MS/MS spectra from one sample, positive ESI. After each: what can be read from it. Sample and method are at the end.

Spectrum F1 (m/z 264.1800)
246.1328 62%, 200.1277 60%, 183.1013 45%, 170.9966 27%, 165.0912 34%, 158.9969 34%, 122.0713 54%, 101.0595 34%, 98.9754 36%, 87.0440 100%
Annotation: Ion formula probably C12H26NO5+. This scan alone may not settle the call. RT = 0.4 min

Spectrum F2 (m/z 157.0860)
139.0753 53% C8H11O2+, 125.0025 90%, 111.0804 67% C7H11O+, 106.9919 37%, 99.0440 34% C5H7O2+, 97.0648 100% C6H9O+, 97.0284 87% C5H5O2+, 97.0076 31%, 71.0494 22% C4H7O+, 69.0702 29% C5H9+
Annotation: Likely formula C8H12O3 ([M+H]+, ion C8H13O3+). RT = 0.4 min

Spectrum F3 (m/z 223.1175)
200.9723 7%, 195.1228 9% C8H19O5+, 177.9559 6%, 155.9748 8%, 133.0858 18% C6H13O3+, 125.0961 20% C8H13O+, 107.0854 12% C8H11+, 107.0702 4% C4H11O3+, 89.0597 57% C4H9O2+, 73.0287 100% C3H5O2+
Annotation: Tentatively 2-[2-[2-(2-hydroxyethoxy)ethoxy]ethoxy]ethyl formate, O=COCCOCCOCCOCCO (C9H18O6, [M+H]+). RT = 0.4 min.
Chance of each structure for C9H18O6 [M+H]+: 2-[2-[2-(2-hydroxyethoxy)ethoxy]ethoxy]ethyl formate, O=COCCOCCOCCOCCO (0.67); not listed (0.33)

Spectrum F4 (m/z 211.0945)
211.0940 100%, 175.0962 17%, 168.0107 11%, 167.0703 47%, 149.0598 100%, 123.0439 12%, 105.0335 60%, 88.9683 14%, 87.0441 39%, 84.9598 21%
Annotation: Ion formula probably C9H16NaO4+. The call may need more than this one scan. RT = 0.5 min

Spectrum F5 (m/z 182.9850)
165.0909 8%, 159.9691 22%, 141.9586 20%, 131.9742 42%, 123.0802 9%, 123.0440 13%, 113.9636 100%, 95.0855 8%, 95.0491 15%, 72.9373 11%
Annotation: Reads as iron adduct ion (FeC5H7N2O2+). RT = 0.5 min

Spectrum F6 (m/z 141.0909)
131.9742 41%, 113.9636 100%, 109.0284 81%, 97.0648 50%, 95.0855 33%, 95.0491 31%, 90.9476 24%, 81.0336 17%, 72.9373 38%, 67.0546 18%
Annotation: Ion formula C8H13O2+; adduct and structure open. Much of the strong signal is not assigned to this ion. RT = 0.5 min

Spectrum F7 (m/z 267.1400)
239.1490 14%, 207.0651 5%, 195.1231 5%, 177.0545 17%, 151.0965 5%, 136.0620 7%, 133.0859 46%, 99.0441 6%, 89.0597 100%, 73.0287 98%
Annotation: Fragments with one fitting formula: 99.0441 C5H7O2+, 89.0597 C4H9O2+, 73.0287 C3H5O2+. Often a marker: 89.0597 (polyethylene glycol unit); isomers are possible. Formula: undetermined. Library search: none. RT = 0.5 min

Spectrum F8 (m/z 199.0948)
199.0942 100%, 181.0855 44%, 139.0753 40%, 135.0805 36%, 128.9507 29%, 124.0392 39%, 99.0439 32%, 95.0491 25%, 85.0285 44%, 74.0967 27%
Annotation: Losses from the precursor: H2O to 181.0855. Fragments with one fitting formula: 135.0805 C9H11O+, 124.0392 C6H6NO2+, 99.0439 C5H7O2+, 95.0491 C6H7O+, 85.0285 C4H5O2+. Formula: undetermined. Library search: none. RT = 0.5 min

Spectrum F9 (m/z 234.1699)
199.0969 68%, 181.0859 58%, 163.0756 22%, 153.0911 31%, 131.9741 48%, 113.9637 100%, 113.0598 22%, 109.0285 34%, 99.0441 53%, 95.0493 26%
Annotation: Ion formula C11H24NO4+; adduct and structure open. This scan alone may not settle the call. Much of the strong signal is not assigned to this ion. RT = 0.5 min

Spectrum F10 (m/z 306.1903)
225.1115 13% C12H17O4+, 207.1018 12% C12H15O3+, 159.0643 12% C7H11O4+, 158.0605 13% C10H8NO+, 127.0388 35% C6H7O3+, 103.0391 12% C4H7O3+, 99.0439 16% C5H7O2+, 95.0492 16% C6H7O+, 87.0441 100% C4H7O2+, 85.0286 31% C4H5O2+
Annotation: Ion formula probably C14H28NO6+. RT = 0.5 min

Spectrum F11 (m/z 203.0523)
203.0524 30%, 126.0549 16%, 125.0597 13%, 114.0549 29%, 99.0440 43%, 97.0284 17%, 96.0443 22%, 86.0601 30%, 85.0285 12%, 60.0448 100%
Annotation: Ion formula probably C6H12NaO6+. This ion alone may not settle the call. Much of the strong signal is not assigned to this ion. RT = 0.5 min

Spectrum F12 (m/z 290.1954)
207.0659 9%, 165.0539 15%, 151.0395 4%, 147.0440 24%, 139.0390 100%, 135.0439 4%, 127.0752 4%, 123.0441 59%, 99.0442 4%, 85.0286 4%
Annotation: Formula: undetermined. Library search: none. RT = 0.6 min

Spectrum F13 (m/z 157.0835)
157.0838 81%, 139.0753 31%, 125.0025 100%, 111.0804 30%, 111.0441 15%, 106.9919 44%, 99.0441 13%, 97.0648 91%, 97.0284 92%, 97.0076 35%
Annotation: Ion formula probably C6H14NaO3+. Much of the strong signal is not assigned to this ion. RT = 0.6 min

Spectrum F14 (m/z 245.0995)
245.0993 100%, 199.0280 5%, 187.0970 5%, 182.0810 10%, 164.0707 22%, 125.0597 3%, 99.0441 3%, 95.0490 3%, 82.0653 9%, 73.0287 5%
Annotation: Ion formula C9H18NaO6+; adduct and structure open. This ion alone may not settle the call. RT = 0.6 min

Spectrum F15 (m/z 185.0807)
167.0703 31% C9H11O3+, 149.0598 34% C9H9O2+, 139.0753 36% C8H11O2+, 125.0597 100% C7H9O2+, 121.0647 53% C8H9O+, 114.0549 30%, 109.0648 31% C7H9O+, 98.0600 35%, 85.0285 71% C4H5O2+, 84.9598 54%
Annotation: Likely formula C9H12O4 ([M+H]+, ion C9H13O4+). RT = 0.7 min

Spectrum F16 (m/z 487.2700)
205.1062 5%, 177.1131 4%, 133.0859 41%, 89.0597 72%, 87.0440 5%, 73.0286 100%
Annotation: Formula candidates: C28H39O7+ (90% of fragment height). Under C28H39O7+: fragment formulas: 205.1062 C9H17O5+, 87.0440 C4H7O2+, 73.0286 C3H5O2+. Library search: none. RT = 0.7 min

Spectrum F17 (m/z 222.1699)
195.1228 9%, 177.1122 7% C8H17O4+, 159.1018 12% C8H15O3+, 141.0909 81% C8H13O2+, 133.0860 16% C6H13O3+, 123.0804 5% C8H11O+, 107.0700 4%, 97.0648 21% C6H9O+, 89.0597 56% C4H9O2+, 73.0287 100% C3H5O2+
Annotation: Likely formula C10H20O4 ([M+NH4]+, ion C10H24NO4+). RT = 0.7 min

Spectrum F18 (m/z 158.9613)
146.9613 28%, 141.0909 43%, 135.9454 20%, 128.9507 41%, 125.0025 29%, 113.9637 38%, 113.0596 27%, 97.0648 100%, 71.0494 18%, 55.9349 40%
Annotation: Reads as inorganic or metal-containing ion. RT = 0.7 min

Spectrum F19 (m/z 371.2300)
327.2006 7% C14H31O8+, 177.1122 13% C8H17O4+, 133.0860 57% C6H13O3+, 127.0388 3%, 89.0597 100% C4H9O2+, 87.0441 6% C4H7O2+, 73.0287 12% C3H5O2+
Annotation: Likely Octaethylene glycol, OCCOCCOCCOCCOCCOCCOCCOCCO or a close isomer (C16H34O9, [M+H]+). RT = 0.7 min.
Chance of each structure for C16H34O9 [M+H]+: Octaethylene glycol, OCCOCCOCCOCCOCCOCCOCCOCCO (0.46); not listed (0.54)

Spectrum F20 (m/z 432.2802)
415.2551 10% C18H39O10+, 177.1119 21% C8H17O4+, 133.0859 67% C6H13O3+, 89.0597 100% C4H9O2+, 87.0443 3%
Annotation: [M+NH4]+ of C18H38O10, probably Nonaethylene glycol, OCCOCCOCCOCCOCCOCCOCCOCCOCCO. Class: Organooxygen compounds. RT = 0.7 min.
Chance of each structure for C18H38O10 [M+NH4]+: Nonaethylene glycol, OCCOCCOCCOCCOCCOCCOCCOCCOCCO (0.88); not listed (0.12)

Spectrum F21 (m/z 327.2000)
327.2004 4% precursor, 283.1746 12% C12H27O7+, 177.1123 11% C8H17O4+, 133.0859 49% C6H13O3+, 89.0597 100% C4H9O2+, 87.0441 9% C4H7O2+, 73.0287 11% C3H5O2+
Annotation: [M+H]+ of C14H30O8, probably heptaethylene glycol, OCCOCCOCCOCCOCCOCCOCCO. Class: Organooxygen compounds. RT = 0.7 min.
Chance of each structure for C14H30O8 [M+H]+: heptaethylene glycol, OCCOCCOCCOCCOCCOCCOCCO (0.74); not listed (0.26)

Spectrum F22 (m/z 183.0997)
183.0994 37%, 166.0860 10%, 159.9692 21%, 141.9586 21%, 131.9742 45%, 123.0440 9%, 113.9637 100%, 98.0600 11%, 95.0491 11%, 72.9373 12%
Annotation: Reads as inorganic or metal-containing ion. This scan alone may not settle the call. RT = 0.7 min

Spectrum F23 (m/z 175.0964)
151.9376 22%, 148.0970 6%, 146.0814 4%, 133.9269 8%, 125.0026 12%, 106.9919 7%, 92.9000 7%, 87.0441 100% C4H7O2+, 69.0337 4% C4H5O+, 59.0496 9% C3H7O+
Annotation: Likely formula C8H14O4 ([M+H]+, ion C8H15O4+). RT = 0.7 min.
Chance of each structure for C8H14O4 [M+H]+: Fructone, CCOC(=O)CC1(C)OCCO1 (0.35); propyl 1,4-dioxane-2-carboxylate, CCCOC(=O)C1COCCO1 (0.13); propan-2-yl 1,4-dioxane-2-carboxylate, CC(C)OC(=O)C1COCCO1 (0.04); not listed (0.48)

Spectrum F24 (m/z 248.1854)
185.1173 62% C10H17O3+, 184.0968 85%, 167.1066 100% C10H15O2+, 155.1067 52% C9H15O2+, 127.0757 26% C7H11O2+, 125.0964 24% C8H13O+, 109.0649 39% C7H9O+, 99.0441 32% C5H7O2+, 86.0603 24%, 85.0649 47% C5H9O+
Annotation: Ion formula probably C12H26NO4+. RT = 0.8 min

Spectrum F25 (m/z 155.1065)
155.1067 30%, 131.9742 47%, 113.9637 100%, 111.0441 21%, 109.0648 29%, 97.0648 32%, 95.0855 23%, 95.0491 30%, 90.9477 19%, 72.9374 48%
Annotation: Likely formula C9H14O2 ([M+H]+, ion C9H15O2+). Much of the strong signal is not assigned to this ion. RT = 0.8 min

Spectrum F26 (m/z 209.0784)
209.0785 100% precursor, 175.0965 13%, 166.0866 11%, 151.0754 13% C9H11O2+, 149.0963 12%, 149.0599 11% C9H9O2+, 109.0649 13% C7H9O+, 93.0698 11% C7H9+, 87.0441 32% C4H7O2+, 84.9598 23%
Annotation: Likely formula C9H14O4 ([M+Na]+, ion C9H14NaO4+). This scan alone may not settle the call. RT = 0.8 min

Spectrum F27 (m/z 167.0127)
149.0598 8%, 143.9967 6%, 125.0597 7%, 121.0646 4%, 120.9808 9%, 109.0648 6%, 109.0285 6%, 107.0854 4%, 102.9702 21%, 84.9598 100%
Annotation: Reads as inorganic or metal-containing ion. RT = 0.8 min

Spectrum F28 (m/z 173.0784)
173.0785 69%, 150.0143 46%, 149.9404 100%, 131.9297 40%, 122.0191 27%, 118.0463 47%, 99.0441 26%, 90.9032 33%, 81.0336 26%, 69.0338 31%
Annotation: Ion formula probably C6H14NaO4+. Much of the strong signal is not assigned to this ion. RT = 0.8 min

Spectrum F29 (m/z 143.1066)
143.1066 16% precursor, 125.0960 42% C8H13O+, 107.0855 58% C8H11+, 102.9702 18%, 97.1011 28% C7H13+, 85.0648 57% C5H9O+, 84.9597 79%, 73.0650 15% C4H9O+, 71.0494 100% C4H7O+, 55.0547 15% C4H7+
Annotation: Likely formula C8H14O2 ([M+H]+, ion C8H15O2+). RT = 0.8 min

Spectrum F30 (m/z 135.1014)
107.0856 7%, 107.0491 4%, 95.0491 3%, 89.0597 16% C4H9O2+, 79.0543 6%, 76.9281 4%, 74.0683 3%, 73.0650 100% C4H9O+, 73.0287 11% C3H5O2+, 56.9653 10%
Annotation: [M+H]+ of C6H14O3, probably 2-(2-Ethoxyethoxy)ethanol, CCOCCOCCO. Class: Organooxygen compounds. This scan alone may not settle the call. RT = 0.8 min.
Chance of each structure for C6H14O3 [M+H]+: 2-(2-Ethoxyethoxy)ethanol, CCOCCOCCO (0.73); not listed (0.27)

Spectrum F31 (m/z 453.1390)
291.0856 25% C15H15O6+, 207.0657 6% C11H11O4+, 169.0496 3%, 165.0547 18% C9H9O3+, 151.0390 4% C8H7O3+, 147.0440 15% C9H7O2+, 139.0389 100% C7H7O3+, 123.0440 47% C7H7O2+
Annotation: Tentatively Catechin 7-O-glucopyranoside, OCC1OC(Oc2cc(O)c3c(c2)OC(c2ccc(O)c(O)c2)C(O)C3)C(O)C(O)C1O or a related isomer (C21H24O11, [M+H]+). Class: Flavonoids. RT = 0.8 min.
Chance of each structure for C21H24O11 [M+H]+: Catechin 7-O-glucopyranoside, OCC1OC(Oc2cc(O)c3c(c2)OC(c2ccc(O)c(O)c2)C(O)C3)C(O)C(O)C1O (0.50); Catechin-5-O-glucoside, OCC1OC(Oc2cc(O)cc3c2CC(O)C(c2ccc(O)c(O)c2)O3)C(O)C(O)C1O (0.17); Catechin 4'-O-glucopyranoside, OCC1OC(Oc2ccc(C3Oc4cc(O)cc(O)c4CC3O)cc2O)C(O)C(O)C1O (0.07); Catechin 3'-glucoside, OCC1OC(Oc2cc(C3Oc4cc(O)cc(O)c4CC3O)ccc2O)C(O)C(O)C1O (0.05); not listed (0.21)

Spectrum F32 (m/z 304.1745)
304.1745 28% precursor, 217.0755 26%, 151.0386 39% C8H7O3+, 147.0456 24%, 143.1068 100% C8H15O2+, 137.0597 32% C8H9O2+, 125.0961 22% C8H13O+, 125.0592 21% C7H9O2+, 84.9595 21%, 74.0968 25% C4H12N+
Annotation: Ion formula probably C14H26NO6+. This scan alone may not settle the call. RT = 0.8 min.
Chance of each structure for C14H25NO6 [M+H]+: CC(C)CC1CC(=O)N(CC2(O)OCC(O)C(O)C2O)C1 (0.15); not listed (0.85)

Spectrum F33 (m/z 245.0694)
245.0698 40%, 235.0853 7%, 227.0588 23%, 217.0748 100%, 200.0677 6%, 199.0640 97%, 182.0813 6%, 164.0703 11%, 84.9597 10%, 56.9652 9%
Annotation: Reads as metal adduct ion. RT = 0.8 min

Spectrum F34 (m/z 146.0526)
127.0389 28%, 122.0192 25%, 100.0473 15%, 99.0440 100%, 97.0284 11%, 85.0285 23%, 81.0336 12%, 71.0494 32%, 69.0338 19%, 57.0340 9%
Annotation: Ion formula C6H9O4+; adduct and structure open. The selected precursor is its M+1 isotope peak. RT = 0.8 min

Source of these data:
Source given for the study: environmental samples
MS platform: Q Exactive
Preparation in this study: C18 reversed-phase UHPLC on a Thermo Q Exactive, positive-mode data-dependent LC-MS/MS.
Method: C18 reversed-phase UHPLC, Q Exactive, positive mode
Dataset: EMP 500 Metabolomics
Tags: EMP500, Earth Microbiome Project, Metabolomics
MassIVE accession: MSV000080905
